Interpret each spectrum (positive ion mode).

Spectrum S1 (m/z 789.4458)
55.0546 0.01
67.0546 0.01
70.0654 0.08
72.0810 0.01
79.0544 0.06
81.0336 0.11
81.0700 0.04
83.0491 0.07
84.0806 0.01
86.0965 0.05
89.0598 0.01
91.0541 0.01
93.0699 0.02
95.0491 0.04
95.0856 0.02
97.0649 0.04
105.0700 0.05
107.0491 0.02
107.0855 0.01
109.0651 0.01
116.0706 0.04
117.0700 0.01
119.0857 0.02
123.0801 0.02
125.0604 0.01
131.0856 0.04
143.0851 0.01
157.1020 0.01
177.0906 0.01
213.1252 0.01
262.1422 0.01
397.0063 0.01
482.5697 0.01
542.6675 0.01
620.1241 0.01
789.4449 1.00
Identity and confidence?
Fragments with one fitting formula: 157.1020 C12H13+, 143.0851 C11H11+, 131.0856 C10H11+, 125.0604 C7H9O2+, 119.0857 C9H11+, 117.0700 C9H9+, 116.0706 C5H10NO2+, 109.0651 C7H9O+, 107.0855 C8H11+, 107.0491 C7H7O+, 105.0700 C8H9+, 97.0649 C6H9O+, 95.0856 C7H11+, 95.0491 C6H7O+, 93.0699 C7H9+, 91.0541 C7H7+, 89.0598 C4H9O2+, 86.0965 C5H12N+, 84.0806 C5H10N+, 83.0491 C5H7O+, 81.0700 C6H9+, 81.0336 C5H5O+, 79.0544 C6H7+, 72.0810 C4H10N+, 70.0654 C4H8N+, 67.0546 C5H7+, 55.0546 C4H7+. No confident formula. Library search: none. Retention 200 s.

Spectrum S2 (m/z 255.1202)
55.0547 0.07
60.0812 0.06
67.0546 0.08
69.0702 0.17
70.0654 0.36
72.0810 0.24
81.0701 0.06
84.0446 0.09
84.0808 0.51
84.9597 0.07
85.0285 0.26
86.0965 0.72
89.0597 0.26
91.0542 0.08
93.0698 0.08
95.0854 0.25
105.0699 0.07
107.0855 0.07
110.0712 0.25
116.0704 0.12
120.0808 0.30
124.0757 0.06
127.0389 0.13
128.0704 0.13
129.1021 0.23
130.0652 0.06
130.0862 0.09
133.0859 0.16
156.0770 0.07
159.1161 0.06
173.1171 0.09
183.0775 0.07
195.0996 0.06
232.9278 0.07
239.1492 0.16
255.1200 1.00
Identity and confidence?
Fragments with one fitting formula: 133.0859 C6H13O3+, 130.0862 C6H12NO2+, 130.0652 C9H8N+, 129.1021 C6H13N2O+, 124.0757 C7H10NO+, 120.0808 C8H10N+, 116.0704 C5H10NO2+, 110.0712 C5H8N3+, 105.0699 C8H9+, 95.0854 C7H11+, 93.0698 C7H9+, 91.0542 C7H7+, 89.0597 C4H9O2+, 86.0965 C5H12N+, 85.0285 C4H5O2+, 84.0808 C5H10N+, 84.0446 C4H6NO+, 81.0701 C6H9+, 72.0810 C4H10N+, 70.0654 C4H8N+, 69.0702 C5H9+, 67.0546 C5H7+, 60.0812 C3H10N+, 55.0547 C4H7+. Tentative formulas, best first: C9H15N6O3+ (score 0.17, explains 92%). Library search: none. Retention 204 s.

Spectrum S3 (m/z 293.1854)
70.0654 0.05 C4H8N+
72.0810 0.04 C4H10N+
84.0809 0.04
86.0965 1.00 C5H12N+
87.0998 0.02
116.0706 0.02
120.0807 0.64 C8H10N+
121.0841 0.02
163.0753 0.03
180.1019 0.81 C10H14NO2+
181.1054 0.04
293.1855 0.04 C16H25N2O3+ precursor
What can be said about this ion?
[M+H]+ of C16H24N2O3; a weak lead is COC(=O)C(Cc1ccccc1)NC(=O)C(N)CC(C)C or something close to it. Class: Carboxylic acids and derivatives. Confidence 0.70. Retention 203 s.
Ranked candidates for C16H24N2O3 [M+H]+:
  0.70 COC(=O)C(Cc1ccccc1)NC(=O)C(N)CC(C)C
  0.30 not listed

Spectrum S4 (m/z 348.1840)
67.0546 0.16 C5H7+
69.0702 0.10 C5H9+
70.0654 0.59 C4H8N+
72.0810 0.32 C4H10N+
81.0700 0.52 C6H9+
84.0444 0.10 C4H6NO+
84.0808 0.35 C5H10N+
86.0965 1.00 C5H12N+
87.0999 0.10
89.0597 0.09 C4H9O2+
91.0543 0.07 C7H7+
93.0698 0.12 C7H9+
95.0855 0.58 C7H11+
104.0528 0.07 C4H10NS+
107.0854 0.16 C8H11+
109.1013 0.11 C8H13+
110.0713 0.20
116.0705 0.26 C5H10NO2+
119.0853 0.06 C9H11+
120.0807 0.32 C8H10N+
122.0270 0.61 C3H8NO2S+
129.1021 0.14
131.0856 0.15 C10H11+
136.0758 0.13 C8H10NO+
145.1011 0.07 C11H13+
146.1173 0.10 C7H16NO2+
147.1176 0.10 C11H15+
149.1325 0.16 C11H17+
156.1021 0.07 C8H14NO2+
161.1325 0.13 C12H17+
163.1483 0.07 C12H19+
173.1320 0.53 C13H17+
174.1323 0.12
179.1427 0.10 C12H19O+
191.1429 0.18 C13H19O+
209.1534 0.24 C13H21O2+
What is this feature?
Ion formula probably C16H30NO5S+. Confidence 0.78. Retention 199 s.

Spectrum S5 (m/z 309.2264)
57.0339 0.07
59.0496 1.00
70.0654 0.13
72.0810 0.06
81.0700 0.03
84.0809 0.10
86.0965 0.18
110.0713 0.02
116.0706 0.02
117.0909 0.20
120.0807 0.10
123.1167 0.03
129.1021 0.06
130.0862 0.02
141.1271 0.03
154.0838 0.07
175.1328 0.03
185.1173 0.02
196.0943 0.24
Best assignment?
Fragments with one fitting formula: 117.0909 C6H13O2+, 86.0965 C5H12N+, 84.0809 C5H10N+, 72.0810 C4H10N+, 70.0654 C4H8N+, 59.0496 C3H7O+, 57.0339 C3H5O+. No confident formula. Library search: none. Retention 202 s.

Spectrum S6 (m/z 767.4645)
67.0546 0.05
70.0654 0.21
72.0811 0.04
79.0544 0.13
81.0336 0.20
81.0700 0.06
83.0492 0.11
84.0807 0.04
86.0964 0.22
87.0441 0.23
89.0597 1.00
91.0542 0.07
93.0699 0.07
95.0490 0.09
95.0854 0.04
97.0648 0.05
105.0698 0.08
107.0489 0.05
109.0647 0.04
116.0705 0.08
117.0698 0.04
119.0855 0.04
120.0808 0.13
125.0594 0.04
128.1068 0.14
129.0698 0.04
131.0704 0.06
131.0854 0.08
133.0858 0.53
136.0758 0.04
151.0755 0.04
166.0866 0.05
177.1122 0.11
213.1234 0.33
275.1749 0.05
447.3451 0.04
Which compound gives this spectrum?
Fragments with one fitting formula: 133.0858 C6H13O3+, 131.0854 C10H11+, 131.0704 C6H11O3+, 120.0808 C8H10N+, 116.0705 C5H10NO2+, 105.0698 C8H9+, 97.0648 C6H9O+, 95.0490 C6H7O+, 93.0699 C7H9+, 91.0542 C7H7+, 89.0597 C4H9O2+, 87.0441 C4H7O2+, 86.0964 C5H12N+, 83.0492 C5H7O+, 81.0700 C6H9+, 81.0336 C5H5O+, 79.0544 C6H7+, 70.0654 C4H8N+. No confident formula. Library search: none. Retention 200 s.

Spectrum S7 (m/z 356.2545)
56.0499 0.03
69.0701 0.04 C5H9+
70.0654 0.99 C4H8N+
72.0810 0.20 C4H10N+
82.0653 0.03
84.0445 0.05 C4H6NO+
84.0809 0.18 C5H10N+
86.0965 0.48 C5H12N+
89.0597 0.04
98.0964 1.00 C6H12N+
110.0713 0.08 C5H8N3+
112.1120 0.39 C7H14N+
116.0706 0.24 C5H10NO2+
120.0808 0.10 C8H10N+
129.1021 0.08 C6H13N2O+
130.0862 0.04 C6H12NO2+
132.1019 0.03
136.0757 0.05 C8H10NO+
140.1433 0.04 C9H18N+
146.1176 0.08 C7H16NO2+
152.0707 0.03
169.1335 0.05 C9H17N2O+
169.1703 0.03
183.1492 0.13 C10H19N2O+
183.1853 0.08 C11H23N2+
197.1283 0.05 C10H17N2O2+
197.1648 0.22 C11H21N2O+
211.1475 0.08 C16H19+
211.1805 0.60 C12H23N2O+
212.1837 0.04
225.1598 0.07 C12H21N2O2+
239.1753 0.20 C13H23N2O2+
243.1701 0.53 C12H23N2O3+
244.1733 0.03
257.1858 0.19 C13H25N2O3+
356.2539 0.11 C18H34N3O4+ precursor
Annotation?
C18H34N3O4+; most likely C18H33N3O4 as [M+H]+. No structure assigned. This scan alone may not settle the call. Confidence 0.91. Retention 204 s.

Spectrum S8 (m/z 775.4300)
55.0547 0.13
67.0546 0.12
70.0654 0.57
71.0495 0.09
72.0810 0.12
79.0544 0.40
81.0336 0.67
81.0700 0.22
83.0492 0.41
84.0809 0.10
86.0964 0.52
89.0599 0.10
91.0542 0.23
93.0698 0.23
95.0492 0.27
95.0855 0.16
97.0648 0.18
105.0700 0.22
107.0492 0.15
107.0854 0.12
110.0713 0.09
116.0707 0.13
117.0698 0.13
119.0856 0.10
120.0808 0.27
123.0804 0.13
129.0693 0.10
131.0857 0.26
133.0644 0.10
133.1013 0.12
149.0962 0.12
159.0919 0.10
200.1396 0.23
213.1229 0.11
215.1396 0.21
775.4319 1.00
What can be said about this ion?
Fragments with one fitting formula: 159.0919 C10H11N2+, 149.0962 C10H13O+, 133.1013 C10H13+, 131.0857 C10H11+, 129.0693 C10H9+, 123.0804 C8H11O+, 120.0808 C8H10N+, 119.0856 C9H11+, 117.0698 C9H9+, 116.0707 C5H10NO2+, 110.0713 C5H8N3+, 107.0854 C8H11+, 107.0492 C7H7O+, 105.0700 C8H9+, 97.0648 C6H9O+, 95.0855 C7H11+, 95.0492 C6H7O+, 93.0698 C7H9+, 91.0542 C7H7+, 89.0599 C4H9O2+, 86.0964 C5H12N+, 84.0809 C5H10N+, 83.0492 C5H7O+, 81.0700 C6H9+, 81.0336 C5H5O+, 79.0544 C6H7+, 72.0810 C4H10N+, 71.0495 C4H7O+, 70.0654 C4H8N+, 67.0546 C5H7+, 55.0547 C4H7+. No confident formula. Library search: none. Retention 199 s.

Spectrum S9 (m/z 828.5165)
73.0650 0.03
87.0441 0.23 C4H7O2+
89.0597 1.00 C4H9O2+
117.0909 0.03
131.0702 0.05 C6H11O3+
133.0858 0.53 C6H13O3+
175.0965 0.03
177.1121 0.11 C8H17O4+
Which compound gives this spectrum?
Likely OCCOCCOCCOCCOCCOCCOCCOCCOCCOCCOCCOCCOCCOCCOCCOCCOCCOCCO (C36H74O19, [M+NH4]+). Class: Organooxygen compounds. Confidence 0.70. Retention 203 s.
Ranked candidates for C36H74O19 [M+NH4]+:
  0.70 OCCOCCOCCOCCOCCOCCOCCOCCOCCOCCOCCOCCOCCOCCOCCOCCOCCOCCO
  0.30 not listed

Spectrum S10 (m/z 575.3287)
70.0654 0.42 C4H8N+
72.0810 0.06 C4H10N+
86.0964 1.00 C5H12N+
87.0441 0.04 C4H7O2+
89.0597 0.11
116.0706 0.67 C5H10NO2+
120.0807 0.06 C8H10N+
128.1069 0.31 C7H14NO+
133.0859 0.06
136.0757 0.06 C8H10NO+
157.1335 0.16 C8H17N2O+
170.0810 0.09 C8H12NO3+
171.1490 0.08 C9H19N2O+
185.1284 0.28 C9H17N2O2+
199.1439 0.52 C10H19N2O2+
209.1285 0.09 C11H17N2O2+
212.1281 0.09 C11H18NO3+
227.1390 0.94 C11H19N2O3+
228.1424 0.04
229.1545 0.40 C11H21N2O3+
230.1386 0.09 C11H20NO4+
235.1443 0.05 C13H19N2O2+
253.1908 0.04 C14H25N2O2+
255.1702 0.06 C13H23N2O3+
263.1387 0.11 C14H19N2O3+
265.1543 0.05 C14H21N2O3+
279.1332 0.13 C14H19N2O4+
283.1646 0.39 C14H23N2O4+
293.1492 0.05 C15H21N2O4+
298.2121 0.09 C15H28N3O3+
311.1594 0.21 C15H23N2O5+
312.2264 0.04
340.2232 0.23
376.2221 0.03
396.2491 0.04
424.2440 0.07
What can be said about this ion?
Ion formula probably C27H43N8O6+. The call may need more than this one scan. Confidence 0.54. Retention 201 s.

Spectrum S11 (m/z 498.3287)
70.0654 0.60 C4H8N+
72.0810 0.04 C4H10N+
84.0808 0.03
86.0965 0.46 C5H12N+
116.0705 0.04 C5H10NO2+
120.0807 0.04
136.0757 0.08 C8H10NO+
143.1178 0.03
169.1334 0.03
171.1127 0.06 C8H15N2O2+
183.1492 0.02
215.1391 1.00 C10H19N2O3+
216.1424 0.04
229.1545 0.05 C11H21N2O3+
What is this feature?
Ion formula probably C24H44N5O6+. Confidence 0.59. Retention 200 s.

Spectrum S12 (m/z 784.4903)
73.0649 0.03
87.0441 0.20 C4H7O2+
89.0597 1.00 C4H9O2+
117.0910 0.02
131.0702 0.05 C6H11O3+
133.0858 0.54 C6H13O3+
175.0964 0.03
177.1120 0.12 C8H17O4+
What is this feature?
Likely HO-PEG17-OH, OCCOCCOCCOCCOCCOCCOCCOCCOCCOCCOCCOCCOCCOCCOCCOCCOCCO (C34H70O18, [M+NH4]+). Class: Organooxygen compounds. Confidence 0.87. Retention 199 s.
Ranked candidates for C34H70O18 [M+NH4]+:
  0.87 HO-PEG17-OH, OCCOCCOCCOCCOCCOCCOCCOCCOCCOCCOCCOCCOCCOCCOCCOCCOCCO
  0.13 not listed

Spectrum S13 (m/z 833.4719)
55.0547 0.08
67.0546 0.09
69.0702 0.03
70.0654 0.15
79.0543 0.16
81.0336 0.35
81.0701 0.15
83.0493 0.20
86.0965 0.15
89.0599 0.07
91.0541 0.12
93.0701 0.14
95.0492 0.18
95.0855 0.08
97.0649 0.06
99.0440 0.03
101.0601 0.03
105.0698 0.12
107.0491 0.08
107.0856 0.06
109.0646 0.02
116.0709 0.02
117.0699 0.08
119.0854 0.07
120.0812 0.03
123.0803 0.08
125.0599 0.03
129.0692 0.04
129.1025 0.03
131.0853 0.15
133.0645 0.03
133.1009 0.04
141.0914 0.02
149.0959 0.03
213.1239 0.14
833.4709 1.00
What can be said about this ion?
Fragments with one fitting formula: 141.0914 C8H13O2+, 133.1009 C10H13+, 131.0853 C10H11+, 129.1025 C6H13N2O+, 129.0692 C10H9+, 125.0599 C7H9O2+, 123.0803 C8H11O+, 120.0812 C8H10N+, 119.0854 C9H11+, 117.0699 C9H9+, 116.0709 C5H10NO2+, 107.0856 C8H11+, 107.0491 C7H7O+, 105.0698 C8H9+, 101.0601 C5H9O2+, 99.0440 C5H7O2+, 97.0649 C6H9O+, 95.0855 C7H11+, 95.0492 C6H7O+, 93.0701 C7H9+, 91.0541 C7H7+, 89.0599 C4H9O2+, 86.0965 C5H12N+, 83.0493 C5H7O+, 81.0701 C6H9+, 81.0336 C5H5O+, 79.0543 C6H7+, 70.0654 C4H8N+, 69.0702 C5H9+, 67.0546 C5H7+, 55.0547 C4H7+. No confident formula. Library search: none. Retention 203 s.

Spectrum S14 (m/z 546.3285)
70.0654 0.59 C4H8N+
72.0810 0.11 C4H10N+
84.0808 0.03
86.0964 0.29 C5H12N+
89.0596 0.03
110.0712 0.02
116.0704 0.03
120.0807 0.30 C8H10N+
129.1020 0.03
136.0756 0.02
185.1647 0.25 C10H21N2O+
187.1076 1.00 C8H15N2O3+
188.1114 0.03
213.1596 0.22 C11H21N2O2+
217.1335 0.05 C13H17N2O+
245.1282 0.05 C14H17N2O2+
263.1384 0.05 C14H19N2O3+
334.1757 0.20 C17H24N3O4+
What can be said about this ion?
C28H44N5O6+; most likely C28H43N5O6 as [M+H]+. No structure assigned. Class: Polypeptides. This scan alone may not settle the call. Confidence 0.86. Retention 200 s.

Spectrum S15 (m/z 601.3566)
69.0701 0.03
70.0654 0.13 C4H8N+
72.0810 0.04 C4H10N+
75.0555 0.03
84.0445 0.02
84.0808 0.04 C5H10N+
86.0965 1.00 C5H12N+
89.0598 0.03
101.0710 0.03
116.0705 0.03
120.0808 0.03
129.1020 0.04
132.1018 0.08 C6H14NO2+
136.0759 0.03
143.1178 0.29 C7H15N2O+
157.1334 0.04
159.0766 0.07 C6H11N2O3+
169.1336 0.03
171.1128 0.16 C8H15N2O2+
183.1127 0.03
187.0712 0.10 C7H11N2O4+
197.1281 0.04
201.1231 0.05 C9H17N2O3+
203.1390 0.06 C9H19N2O3+
213.1233 0.03
215.1396 0.03
229.1183 0.11 C10H17N2O4+
242.1494 0.02
244.0927 0.06 C9H14N3O5+
284.1968 0.03
300.1540 0.05
329.1822 0.03
357.1766 0.09 C15H25N4O6+
399.2229 0.03
442.2654 0.02
470.2607 0.03
Identity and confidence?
C27H49N6O9+; most likely C27H48N6O9 as [M+H]+. No structure assigned. Confidence 0.77. Retention 203 s.

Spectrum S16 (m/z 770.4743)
59.0495 0.09 C3H7O+
70.0654 0.05
73.0649 0.03
79.0544 0.04
81.0336 0.07 C5H5O+
81.0700 0.02
83.0491 0.04
86.0965 0.04
87.0441 0.93 C4H7O2+
89.0597 1.00 C4H9O2+
90.0629 0.03
91.0542 0.02
95.0490 0.04
103.0389 0.02
103.0753 0.11 C5H11O2+
105.0699 0.02
107.0702 0.03
113.0596 0.04
121.0858 0.03
131.0702 0.27 C6H11O3+
133.0858 0.58 C6H13O3+
134.0891 0.03
147.1016 0.03
175.0965 0.17 C8H15O4+
177.1121 0.17 C8H17O4+
213.1232 0.05
219.1221 0.04
221.1382 0.03
447.3463 0.04
Which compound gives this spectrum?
Ion formula probably C33H72NO18+. Confidence 0.62. Retention 199 s.

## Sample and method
Source: Homo sapiens
Acquired on: Q Exactive
Study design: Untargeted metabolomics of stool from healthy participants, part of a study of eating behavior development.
Clinical group: healthy
Material: stool
Method: C18 RP-UHPLC, Q Exactive, positive mode
Extract: ethanol-water (9:1)
Title: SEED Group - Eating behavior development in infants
